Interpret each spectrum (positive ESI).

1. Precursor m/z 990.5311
- over 15%: 70.0660 [C4H8N+], 136.0760 [C8H10NO+], 155.0819 [C7H11N2O2+], 173.1287 [C8H17N2O2+], 201.1234 [C9H17N2O3+], 217.1340 [C13H17N2O+], 229.1553 [C11H21N2O3+], 245.1291 [C14H17N2O2+], 286.1767 [C13H24N3O4+], 383.2298, 627.3511
- up to 15%: 120.0814 [C8H10N+], 790.4143, 990.5312 [C50H72N9O12+ (precursor)]
Result: C50H72N9O12+; most likely C50H71N9O12 as [M+H]+. No structure assigned. It comes off at 636 s.

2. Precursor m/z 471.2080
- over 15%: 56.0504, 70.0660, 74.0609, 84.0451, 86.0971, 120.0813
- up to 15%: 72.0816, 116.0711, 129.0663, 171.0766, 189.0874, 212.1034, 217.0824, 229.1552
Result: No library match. Formula: undetermined. Low-mass fragments fit 171.0766 C7H11N2O3+, 129.0663 C5H9N2O2+, 120.0813 C8H10N+, 116.0711 C5H10NO2+, 86.0971 C5H12N+, 84.0451 C4H6NO+. Possible markers: 120.0813 (phenylalanine immonium), 86.0971 (leucine or isoleucine immonium), 84.0451 (glutamate or glutamine fragment). It comes off at 637 s.

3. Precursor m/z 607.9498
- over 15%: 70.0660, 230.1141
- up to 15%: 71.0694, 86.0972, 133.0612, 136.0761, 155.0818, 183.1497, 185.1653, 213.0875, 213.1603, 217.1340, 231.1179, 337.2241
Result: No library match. Formula: undetermined. Low-mass fragments fit 155.0818 C7H11N2O2+, 136.0761 C8H10NO+, 86.0972 C5H12N+. It comes off at 638 s.

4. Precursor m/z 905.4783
- over 15%: 70.0660 [C4H8N+], 120.0813 [C8H10N+], 199.1083 [C9H15N2O3+], 217.1342 [C13H17N2O+], 219.1497 [C13H19N2O+], 227.1032 [C10H15N2O4+], 229.1189 [C10H17N2O4+], 245.1290 [C14H17N2O2+], 344.1823 [C15H26N3O6+], 491.2504, 588.3047 [C29H42N5O8+]
- up to 15%: 247.1446 [C14H19N2O2+], 326.1715 [C15H24N3O5+], 659.3419 [C32H47N6O9+]
Result: Tentatively CC(NC(=O)C(NC(=O)C(N)Cc1ccccc1)C(C)C)C(=O)N1CCCC1C(=O)NC(Cc1ccccc1)C(=O)N1CCCC1C(=O)NC(CCC(=O)O)C(=O)NC(C(=O)O)C(C)C or a related isomer (C46H64N8O11, [M+H]+). Class: Carboxylic acids and derivatives. It comes off at 638 s.
Structure candidates for C46H64N8O11 [M+H]+, most likely first: CC(NC(=O)C(NC(=O)C(N)Cc1ccccc1)C(C)C)C(=O)N1CCCC1C(=O)NC(Cc1ccccc1)C(=O)N1CCCC1C(=O)NC(CCC(=O)O)C(=O)NC(C(=O)O)C(C)C 47%; other 53%

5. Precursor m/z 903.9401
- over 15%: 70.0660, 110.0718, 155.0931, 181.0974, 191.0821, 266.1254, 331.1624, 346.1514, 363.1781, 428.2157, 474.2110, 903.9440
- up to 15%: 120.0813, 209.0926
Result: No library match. Formula: undetermined. Low-mass fragments fit 155.0931 C6H11N4O+, 120.0813 C8H10N+, 110.0718 C5H8N3+. Possible markers: 110.0718 (histidine immonium). It comes off at 639 s.

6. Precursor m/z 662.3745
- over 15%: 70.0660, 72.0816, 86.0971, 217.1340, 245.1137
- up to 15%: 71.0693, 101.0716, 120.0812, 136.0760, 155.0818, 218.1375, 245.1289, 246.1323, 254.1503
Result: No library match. Formula: undetermined. Low-mass fragments fit 155.0818 C7H11N2O2+, 136.0760 C8H10NO+, 120.0812 C8H10N+, 101.0716 C4H9N2O+, 86.0971 C5H12N+. Possible markers: 86.0971 (leucine or isoleucine immonium). It comes off at 639 s.

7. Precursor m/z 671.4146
- over 15%: 70.0660 [C4H8N+], 120.0814 [C8H10N+], 217.1341 [C13H17N2O+], 245.1290 [C14H17N2O2+], 376.2241 [C20H30N3O4+], 473.2771 [C25H37N4O5+]
- up to 15%: 72.0817 [C4H10N+], 98.0607 [C5H8NO+], 126.0555 [C6H8NO2+], 171.1498 [C9H19N2O+], 195.1134 [C10H15N2O2+], 279.1710 [C15H23N2O3+], 342.1819 [C19H24N3O3+], 360.1925 [C19H26N3O4+]
Result: Tentatively CC(C)CC(NC(=O)C(Cc1ccccc1)NC(=O)C1CCCN1C(=O)C1CCCN1C(=O)C(NC(=O)C(N)C(C)C)C(C)C)C(=O)O or a related isomer (C35H54N6O7, [M+H]+). Class: Polypeptides. It comes off at 639 s.
Structure candidates for C35H54N6O7 [M+H]+, most likely first: CC(C)CC(NC(=O)C(Cc1ccccc1)NC(=O)C1CCCN1C(=O)C1CCCN1C(=O)C(NC(=O)C(N)C(C)C)C(C)C)C(=O)O 61%; CCC(C)C(NC(=O)C(Cc1ccccc1)NC(=O)C1CCCN1C(=O)C1CCCN1C(=O)C(NC(=O)C(N)C(C)C)C(C)C)C(=O)O (in silico) 4%; other 35%

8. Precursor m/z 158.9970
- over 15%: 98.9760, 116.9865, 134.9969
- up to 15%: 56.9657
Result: Reads as inorganic or metal-containing ion. It comes off at 639 s.

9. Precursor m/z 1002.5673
- over 15%: 70.0660 [C4H8N+], 136.0761 [C8H10NO+], 155.0820 [C7H11N2O2+], 185.1658 [C10H21N2O+], 217.1342 [C13H17N2O+], 229.1554 [C11H21N2O3+], 245.1292 [C14H17N2O2+], 286.1768 [C13H24N3O4+], 383.2298, 627.3520, 790.4146
- up to 15%: 86.0971 [C5H12N+], 127.0872 [C6H11N2O+], 183.1497 [C10H19N2O+]
Result: C52H76N9O11+; most likely C52H75N9O11 as [M+H]+. No structure assigned. It comes off at 640 s.

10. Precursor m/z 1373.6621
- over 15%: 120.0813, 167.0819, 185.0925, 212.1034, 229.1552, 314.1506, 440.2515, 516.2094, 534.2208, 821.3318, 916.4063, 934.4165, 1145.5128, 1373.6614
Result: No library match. Formula: undetermined. Low-mass fragments fit 167.0819 C8H11N2O2+, 120.0813 C8H10N+. Possible markers: 120.0813 (phenylalanine immonium). It comes off at 640 s.

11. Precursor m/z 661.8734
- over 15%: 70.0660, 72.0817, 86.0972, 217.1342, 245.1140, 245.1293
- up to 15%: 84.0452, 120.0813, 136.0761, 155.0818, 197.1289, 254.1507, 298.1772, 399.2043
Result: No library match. Formula: undetermined. Low-mass fragments fit 155.0818 C7H11N2O2+, 136.0761 C8H10NO+, 120.0813 C8H10N+, 86.0972 C5H12N+, 84.0452 C4H6NO+. Possible markers: 86.0972 (leucine or isoleucine immonium). It comes off at 641 s.

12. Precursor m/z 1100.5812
- over 15%: 155.0819 [C7H11N2O2+], 183.1499 [C10H19N2O+], 217.1338 [C13H17N2O+], 230.1141 [C9H16N3O4+], 235.1444 [C13H19N2O2+], 240.1711 [C12H22N3O2+], 245.1292 [C14H17N2O2+], 252.1344 [C12H18N3O3+], 337.2242, 365.2195 [C18H29N4O4+], 594.3268, 838.4484 [C41H60N9O10+], 871.4717, 1100.5781 [C55H78N11O13+ (precursor)]
Result: Ion formula C55H78N11O13+; adduct and structure open. Class: Carboxylic acids and derivatives. It comes off at 641 s.

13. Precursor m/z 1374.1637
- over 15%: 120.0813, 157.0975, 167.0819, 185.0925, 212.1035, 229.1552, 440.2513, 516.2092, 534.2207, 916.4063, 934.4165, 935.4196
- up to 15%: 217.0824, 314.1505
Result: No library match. Formula: undetermined. Low-mass fragments fit 167.0819 C8H11N2O2+, 157.0975 C7H13N2O2+, 120.0813 C8H10N+. Possible markers: 120.0813 (phenylalanine immonium). It comes off at 641 s.

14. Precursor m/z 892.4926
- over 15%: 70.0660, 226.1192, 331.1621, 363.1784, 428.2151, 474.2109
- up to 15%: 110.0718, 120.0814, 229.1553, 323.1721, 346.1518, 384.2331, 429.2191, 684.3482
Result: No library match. Formula: undetermined. Low-mass fragments fit 120.0814 C8H10N+, 110.0718 C5H8N3+. It comes off at 642 s.

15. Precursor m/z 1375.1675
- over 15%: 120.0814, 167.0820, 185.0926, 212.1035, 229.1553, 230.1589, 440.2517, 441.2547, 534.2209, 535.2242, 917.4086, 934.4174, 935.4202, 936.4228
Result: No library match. Formula: undetermined. Low-mass fragments fit 167.0820 C8H11N2O2+, 120.0814 C8H10N+. Possible markers: 120.0814 (phenylalanine immonium). It comes off at 642 s.

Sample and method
Species: Pseudomonas frederiksbergensis
Mass spectrometer: Q Exactive
Preparation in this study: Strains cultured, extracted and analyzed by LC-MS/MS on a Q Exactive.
This injection: strain: OS210
Data set: Tiny Earth JGI strains Batch 1
Repository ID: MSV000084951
